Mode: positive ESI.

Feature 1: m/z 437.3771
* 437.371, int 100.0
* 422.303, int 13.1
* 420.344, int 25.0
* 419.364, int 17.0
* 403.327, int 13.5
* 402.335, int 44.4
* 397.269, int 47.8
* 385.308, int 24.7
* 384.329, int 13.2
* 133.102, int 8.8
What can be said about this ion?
Losses from the precursor: NH3 to 420.344, H2O to 419.364, H2O + NH3 to 402.335. Eluted at 9.3 min.

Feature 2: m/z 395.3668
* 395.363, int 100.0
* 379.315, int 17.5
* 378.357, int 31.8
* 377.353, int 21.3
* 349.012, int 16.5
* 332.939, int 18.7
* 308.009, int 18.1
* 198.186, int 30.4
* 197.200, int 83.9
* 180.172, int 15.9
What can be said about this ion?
Losses from the precursor: H2O to 377.353. Ranked ion formulas (unconfirmed): C24H47N2O2+ (46% of fragment height). If right, neutral C24H46N2O2, [M+H]+. Under C24H47N2O2+: fragments: 377.353 C24H45N2O+, 198.186 C12H24NO+, 197.200 C12H25N2+. Eluted at 8.5 min.

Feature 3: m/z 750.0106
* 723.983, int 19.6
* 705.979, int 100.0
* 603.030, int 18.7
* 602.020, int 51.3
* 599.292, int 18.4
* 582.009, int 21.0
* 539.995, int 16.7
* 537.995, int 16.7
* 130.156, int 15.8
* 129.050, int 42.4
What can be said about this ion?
Not annotated. Eluted at 1.4 min.

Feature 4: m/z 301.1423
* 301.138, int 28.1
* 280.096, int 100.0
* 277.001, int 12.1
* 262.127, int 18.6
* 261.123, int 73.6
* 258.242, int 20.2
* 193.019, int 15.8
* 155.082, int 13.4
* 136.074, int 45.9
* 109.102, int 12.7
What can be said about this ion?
Losses from the precursor: C6H10O4 to 155.082. By mass alone: 109.102 C8H13+. Eluted at 2.1 min.

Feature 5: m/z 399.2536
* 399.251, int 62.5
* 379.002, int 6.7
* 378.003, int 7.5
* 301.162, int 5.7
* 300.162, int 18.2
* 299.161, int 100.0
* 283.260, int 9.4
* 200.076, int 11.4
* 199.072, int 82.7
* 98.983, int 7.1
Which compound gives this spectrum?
C18H40O7P+; most likely C18H39O7P as [M+H]+. No structure assigned. A better scan would help confirm this. Estimated probability 0.90. Eluted at 9.6 min.
Peaks:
399.251 C18H40O7P+ precursor
299.161 C12H28O6P+
199.072 C6H16O5P+
98.983 H4O4P+
Possible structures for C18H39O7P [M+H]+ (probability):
Tri(butoxyethyl)phosphate, CCCCOCCOP(=O)(OCCOCCCC)OCCOCCCC, p=0.46
tris[1-(2-methylpropoxy)ethyl] phosphate, CC(C)COC(C)OP(=O)(OC(C)OCC(C)C)OC(C)OCC(C)C, p=0.04
other, p=0.50

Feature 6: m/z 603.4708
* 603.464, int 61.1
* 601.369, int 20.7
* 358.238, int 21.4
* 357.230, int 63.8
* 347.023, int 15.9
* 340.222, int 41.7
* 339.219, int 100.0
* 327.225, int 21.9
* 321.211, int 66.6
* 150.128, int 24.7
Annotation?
By mass alone: 150.128 C10H16N+. Eluted at 12.5 min.

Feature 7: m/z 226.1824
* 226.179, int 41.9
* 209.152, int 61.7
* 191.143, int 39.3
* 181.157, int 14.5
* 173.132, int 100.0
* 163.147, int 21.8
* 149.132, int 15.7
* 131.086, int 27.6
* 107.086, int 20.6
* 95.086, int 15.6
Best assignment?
The ion is C13H24NO2+. A better scan would help confirm this. Estimated probability 0.96. Eluted at 12.3 min.
Peaks:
226.179 C13H24NO2+ precursor
209.152 C13H21O2+ loss of NH3
191.143 C13H19O+ loss of H2O + NH3
181.157 C12H21O+ loss of CH3NO
173.132 C13H17+ loss of 2 H2O + NH3
163.147 C12H19+ loss of CH5NO2
149.132 C11H17+ loss of C2H7NO2
131.086 C10H11+ loss of C3H13NO2
107.086 C8H11+
95.086 C7H11+

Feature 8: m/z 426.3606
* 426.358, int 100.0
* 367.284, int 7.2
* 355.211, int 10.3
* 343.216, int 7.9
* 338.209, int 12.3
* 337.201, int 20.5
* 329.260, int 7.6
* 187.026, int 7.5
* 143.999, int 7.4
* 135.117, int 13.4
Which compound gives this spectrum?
Losses from the precursor: C3H9N to 367.284. Eluted at 9.9 min.

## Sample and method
Sample origin: Veillonella sp. 6127
Acquired on: maXis
Sample: material: biofilm extract
Dataset: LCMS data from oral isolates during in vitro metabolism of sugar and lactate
